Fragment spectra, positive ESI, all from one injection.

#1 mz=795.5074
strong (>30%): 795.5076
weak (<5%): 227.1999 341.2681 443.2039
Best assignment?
Ion formula C38H76NaO15+; adduct and structure open. Class: Fatty Acyls. Another ion of the same compound would help confirm this. (p = 0.91). Retention 507 s.
Assigned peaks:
- 227.1999: C14H27O2+
- 795.5076: C38H76NaO15+ (precursor)

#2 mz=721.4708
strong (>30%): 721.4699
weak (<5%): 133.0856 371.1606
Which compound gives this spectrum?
Ion C35H70NaO13+, likely [M+Na]+ of C35H70O13; structure open. Another ion of the same compound would help confirm this. (p = 0.87). Retention 523 s.
Assigned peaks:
- 133.0856: C6H13O3+
- 721.4699: C35H70NaO13+ (precursor)

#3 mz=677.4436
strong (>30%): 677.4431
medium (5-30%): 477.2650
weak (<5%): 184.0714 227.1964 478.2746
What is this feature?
[M+Na]+ of C33H66O12; a weak lead is CCCCCCCCCCCC(=O)OCCOCCOCCOCCOCCOCCOCCOCCOCCOCCOC or something close to it. Another ion of the same compound would help confirm this. (p = 0.56). Retention 533 s.
Assigned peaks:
- 477.2650: C21H42NaO10+
- 677.4431: C33H66NaO12+ (precursor)

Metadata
Species named by the depositors: Homo sapiens
Acquired on: maXis
Preparation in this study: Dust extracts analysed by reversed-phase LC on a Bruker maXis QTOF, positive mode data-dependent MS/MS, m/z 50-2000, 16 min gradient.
Sample metadata: health: no asthma; material: child mattress dust
Project: Mattress Dust
Repository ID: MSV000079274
